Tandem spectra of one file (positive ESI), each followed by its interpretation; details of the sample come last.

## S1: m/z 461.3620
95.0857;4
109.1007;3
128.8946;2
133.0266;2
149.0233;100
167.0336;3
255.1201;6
Tentatively 1-O-decyl 2-O-(9-methyldecyl) benzene-1,2-dicarboxylate, CCCCCCCCCCOC(=O)c1ccccc1C(=O)OCCCCCCCCC(C)C or a related isomer (C29H48O4, [M+H]+). Confidence 0.52. Eluted at 4246 s.
Peak assignments: 149.0233 = C8H5O3+
Possible structures for C29H48O4 [M+H]+ (probability): 1-O-decyl 2-O-undecyl benzene-1,2-dicarboxylate, CCCCCCCCCCCOC(=O)c1ccccc1C(=O)OCCCCCCCCCC, p=25%; CCCCCCCCCCCCCCOC(=O)c1ccccc1C(=O)OC(C(C)C)C(C)C, p=4%; 2-O-heptan-2-yl 1-O-tetradecyl benzene-1,2-dicarboxylate, CCCCCCCCCCCCCCOC(=O)c1ccccc1C(=O)OC(C)CCCCC, p=3%; 1-O-decyl 2-O-(9-methyldecyl) benzene-1,2-dicarboxylate, CCCCCCCCCCOC(=O)c1ccccc1C(=O)OCCCCCCCCC(C)C, p=3%; not listed, p=65%

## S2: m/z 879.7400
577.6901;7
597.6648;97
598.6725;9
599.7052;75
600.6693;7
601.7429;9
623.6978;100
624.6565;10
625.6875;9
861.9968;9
The ion is C55H100NaO6+. A better scan would help confirm this. Eluted at 4248 s.

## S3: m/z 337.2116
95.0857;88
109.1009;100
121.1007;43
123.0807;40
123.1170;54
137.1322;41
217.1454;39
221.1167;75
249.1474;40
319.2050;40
By mass alone: 137.1322 C10H17+, 123.1170 C9H15+, 123.0807 C8H11O+, 121.1007 C9H13+, 109.1009 C8H13+, 95.0857 C7H11+. Tentative formulas, best first: C18H29N2O4+ 0.25. Eluted at 4252 s.

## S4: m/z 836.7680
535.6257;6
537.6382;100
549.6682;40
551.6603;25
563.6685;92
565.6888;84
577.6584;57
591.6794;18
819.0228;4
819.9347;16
Tentative composition C52H102NO6+. Eluted at 4254 s.

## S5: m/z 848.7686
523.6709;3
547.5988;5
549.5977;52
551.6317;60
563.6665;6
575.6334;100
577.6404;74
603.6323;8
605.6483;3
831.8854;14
The ion is C53H102NO6+. A better scan would help confirm this. Confidence 0.98. Eluted at 4257 s.
Peak assignments: 549.5977 = C38H77O+

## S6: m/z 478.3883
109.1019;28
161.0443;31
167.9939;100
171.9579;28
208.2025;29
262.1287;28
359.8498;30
Tentative composition C29H52NO4+. A better scan would help confirm this. Eluted at 4257 s.

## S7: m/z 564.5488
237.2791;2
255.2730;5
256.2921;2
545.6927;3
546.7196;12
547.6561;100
Tentative composition C40H70N+. A better scan would help confirm this. Eluted at 4269 s.

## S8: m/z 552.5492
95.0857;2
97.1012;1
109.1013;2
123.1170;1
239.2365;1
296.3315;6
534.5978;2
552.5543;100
By mass alone: 123.1170 C9H15+, 109.1013 C8H13+, 97.1012 C7H13+, 95.0857 C7H11+. Eluted at 4272 s.

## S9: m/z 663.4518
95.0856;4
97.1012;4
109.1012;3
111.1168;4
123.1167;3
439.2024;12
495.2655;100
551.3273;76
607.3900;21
[M+H]+ of C42H63O4P, probably Tris(2,4-di-tert-butylphenyl)phosphate, CC(C)(C)c1ccc(OP(=O)(Oc2ccc(C(C)(C)C)cc2C(C)(C)C)Oc2ccc(C(C)(C)C)cc2C(C)(C)C)c(C(C)(C)C)c1. Confidence 0.80. Eluted at 4273 s.
Peak assignments: 607.3900 = C38H56O4P+; 551.3273 = C34H48O4P+; 495.2655 = C30H40O4P+; 439.2024 = C26H32O4P+; 95.0856 = C7H11+
Possible structures for C42H63O4P [M+H]+ (probability): Tris(2,4-di-tert-butylphenyl)phosphate, CC(C)(C)c1ccc(OP(=O)(Oc2ccc(C(C)(C)C)cc2C(C)(C)C)Oc2ccc(C(C)(C)C)cc2C(C)(C)C)c(C(C)(C)C)c1, p=80%; tris(3,5-ditert-butylphenyl) phosphate, CC(C)(C)c1cc(OP(=O)(Oc2cc(C(C)(C)C)cc(C(C)(C)C)c2)Oc2cc(C(C)(C)C)cc(C(C)(C)C)c2)cc(C(C)(C)C)c1, p=4%; not listed, p=16%

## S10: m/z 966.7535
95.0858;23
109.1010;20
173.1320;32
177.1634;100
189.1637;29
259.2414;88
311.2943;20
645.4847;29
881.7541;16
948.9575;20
By mass alone: 173.1320 C13H17+, 109.1010 C8H13+, 95.0858 C7H11+. Eluted at 4275 s.

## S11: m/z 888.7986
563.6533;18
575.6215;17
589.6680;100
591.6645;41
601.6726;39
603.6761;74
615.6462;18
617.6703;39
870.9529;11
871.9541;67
Tentative composition C56H106NO6+. Eluted at 4277 s.

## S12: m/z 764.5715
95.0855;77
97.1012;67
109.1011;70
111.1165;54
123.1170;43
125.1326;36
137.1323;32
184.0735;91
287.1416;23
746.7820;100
By mass alone: 137.1323 C10H17+, 125.1326 C9H17+, 123.1170 C9H15+, 111.1165 C8H15+, 109.1011 C8H13+, 97.1012 C7H13+, 95.0855 C7H11+. Eluted at 4279 s.

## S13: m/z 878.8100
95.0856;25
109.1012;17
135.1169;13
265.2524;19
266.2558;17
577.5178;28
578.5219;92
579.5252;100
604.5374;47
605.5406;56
Tentative composition C55H106NO6+. What was isolated is the M+2 isotope of that ion. Confidence 0.61. Eluted at 4281 s.

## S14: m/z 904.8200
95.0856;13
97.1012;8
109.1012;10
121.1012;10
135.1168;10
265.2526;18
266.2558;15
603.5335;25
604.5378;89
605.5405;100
By mass alone: 135.1168 C10H15+, 121.1012 C9H13+, 109.1012 C8H13+, 97.1012 C7H13+, 95.0856 C7H11+. Eluted at 4284 s.

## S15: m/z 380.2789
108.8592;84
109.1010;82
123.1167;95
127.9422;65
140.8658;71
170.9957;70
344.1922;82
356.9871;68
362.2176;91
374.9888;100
Tentative composition C22H38NO4+. Eluted at 4291 s.

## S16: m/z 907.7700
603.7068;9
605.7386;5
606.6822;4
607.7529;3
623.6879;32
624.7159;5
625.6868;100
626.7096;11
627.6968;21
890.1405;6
The ion is C57H104NaO6+. A better scan would help confirm this. Eluted at 4293 s.

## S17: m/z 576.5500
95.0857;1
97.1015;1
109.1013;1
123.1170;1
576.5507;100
Tentative composition C41H70N+. Confidence 0.71. Eluted at 4295 s.
Peak assignments: 576.5507 = precursor; 123.1170 = C9H15+; 109.1013 = C8H13+; 97.1015 = C7H13+; 95.0857 = C7H11+

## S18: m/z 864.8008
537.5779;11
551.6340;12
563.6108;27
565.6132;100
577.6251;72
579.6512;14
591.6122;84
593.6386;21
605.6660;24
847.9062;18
The ion is C54H106NO6+. A better scan would help confirm this. Confidence 0.98. Eluted at 4302 s.
Peak assignments: 577.6251 = C40H81O+; 563.6108 = C39H79O+

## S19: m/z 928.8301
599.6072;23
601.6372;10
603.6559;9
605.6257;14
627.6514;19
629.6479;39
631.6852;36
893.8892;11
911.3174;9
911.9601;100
Tentative composition C59H110NO6+. Eluted at 4303 s.

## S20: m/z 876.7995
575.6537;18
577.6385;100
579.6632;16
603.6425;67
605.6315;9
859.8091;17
The ion is C55H106NO6+. A better scan would help confirm this. Eluted at 4308 s.

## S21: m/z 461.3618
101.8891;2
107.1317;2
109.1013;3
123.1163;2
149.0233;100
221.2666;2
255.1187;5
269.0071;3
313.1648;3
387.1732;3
Ion C29H49O4+, likely [M+H]+ of C29H48O4; structure open. Confidence 0.88. Eluted at 4308 s.
Peak assignments: 149.0233 = C8H5O3+
Possible structures for C29H48O4 [M+H]+ (probability): 1-O-decyl 2-O-undecyl benzene-1,2-dicarboxylate, CCCCCCCCCCCOC(=O)c1ccccc1C(=O)OCCCCCCCCCC, p=19%; 2-henicosoxycarbonylbenzoic acid, CCCCCCCCCCCCCCCCCCCCCOC(=O)c1ccccc1C(=O)O, p=7%; 1-O-decyl 2-O-(9-methyldecyl) benzene-1,2-dicarboxylate, CCCCCCCCCCOC(=O)c1ccccc1C(=O)OCCCCCCCCC(C)C, p=3%; not listed, p=71%

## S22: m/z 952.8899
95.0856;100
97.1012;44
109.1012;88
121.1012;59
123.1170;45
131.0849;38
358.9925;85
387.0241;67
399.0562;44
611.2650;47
By mass alone: 131.0849 C10H11+, 123.1170 C9H15+, 121.1012 C9H13+, 109.1012 C8H13+, 97.1012 C7H13+, 95.0856 C7H11+. Eluted at 4310 s.

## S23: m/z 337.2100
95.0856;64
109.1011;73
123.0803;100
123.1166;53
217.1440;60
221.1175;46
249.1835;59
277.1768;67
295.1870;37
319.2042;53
By mass alone: 123.1166 C9H15+, 109.1011 C8H13+, 95.0856 C7H11+. Eluted at 4315 s.

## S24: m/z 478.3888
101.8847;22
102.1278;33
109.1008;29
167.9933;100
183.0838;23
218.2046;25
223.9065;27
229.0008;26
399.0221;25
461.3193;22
Tentative composition C29H52NO4+. Eluted at 4321 s.

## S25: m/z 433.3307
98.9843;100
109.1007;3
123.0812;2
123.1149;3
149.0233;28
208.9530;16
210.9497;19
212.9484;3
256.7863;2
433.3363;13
Tentative composition C27H45O4+. Some main peaks are unassigned, so the spectrum may be mixed. Eluted at 4321 s.

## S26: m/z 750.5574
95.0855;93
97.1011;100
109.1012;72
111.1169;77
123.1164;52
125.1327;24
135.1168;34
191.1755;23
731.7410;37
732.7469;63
By mass alone: 135.1168 C10H15+, 125.1327 C9H17+, 123.1164 C9H15+, 111.1169 C8H15+, 109.1012 C8H13+, 97.1011 C7H13+, 95.0855 C7H11+. Eluted at 4327 s.

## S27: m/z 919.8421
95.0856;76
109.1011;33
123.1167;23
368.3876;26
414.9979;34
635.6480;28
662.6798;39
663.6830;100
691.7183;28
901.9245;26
By mass alone: 123.1167 C9H15+, 109.1011 C8H13+, 95.0856 C7H11+. Eluted at 4329 s.

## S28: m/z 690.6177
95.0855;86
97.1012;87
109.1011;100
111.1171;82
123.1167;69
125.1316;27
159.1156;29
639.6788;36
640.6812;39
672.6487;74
Tentative composition C47H80NO2+. Confidence 0.59. Eluted at 4332 s.
Peak assignments: 125.1316 = C9H17+; 123.1167 = C9H15+; 111.1171 = C8H15+; 109.1011 = C8H13+; 97.1012 = C7H13+; 95.0855 = C7H11+

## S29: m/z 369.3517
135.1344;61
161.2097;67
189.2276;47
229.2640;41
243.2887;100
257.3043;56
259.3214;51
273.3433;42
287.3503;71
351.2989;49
The ion is C27H45+. A better scan would help confirm this. Some main peaks are unassigned, so the spectrum may be mixed. Eluted at 4339 s.

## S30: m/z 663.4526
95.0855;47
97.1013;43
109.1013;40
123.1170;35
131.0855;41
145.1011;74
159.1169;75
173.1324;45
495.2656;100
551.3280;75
Tentative composition C42H64O4P+. The call may need more than this one scan. Confidence 0.69. Eluted at 4339 s.
Peak assignments: 551.3280 = C34H48O4P+; 495.2656 = C30H40O4P+; 173.1324 = C13H17+; 159.1169 = C12H15+; 145.1011 = C11H13+; 131.0855 = C10H11+; 123.1170 = C9H15+; 109.1013 = C8H13+; 97.1013 = C7H13+; 95.0855 = C7H11+
Possible structures for C42H63O4P [M+H]+ (probability): Tris(2,4-di-tert-butylphenyl)phosphate, CC(C)(C)c1ccc(OP(=O)(Oc2ccc(C(C)(C)C)cc2C(C)(C)C)Oc2ccc(C(C)(C)C)cc2C(C)(C)C)c(C(C)(C)C)c1, p=36%; tris(3,5-ditert-butylphenyl) phosphate, CC(C)(C)c1cc(OP(=O)(Oc2cc(C(C)(C)C)cc(C(C)(C)C)c2)Oc2cc(C(C)(C)C)cc(C(C)(C)C)c2)cc(C(C)(C)C)c1, p=8%; not listed, p=56%

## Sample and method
Source: Mus musculus; MERS coronavirus
Instrument: LTQ Orbitrap Velos
Material: lung
Strain: C57BL/6J-hDPP4
Dose: 5x10^4 pfu
Treatment: icMERS-CoV MA1 infection, 5x10^4 pfu
Method: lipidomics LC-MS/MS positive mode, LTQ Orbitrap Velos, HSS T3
Time: day 7
Title: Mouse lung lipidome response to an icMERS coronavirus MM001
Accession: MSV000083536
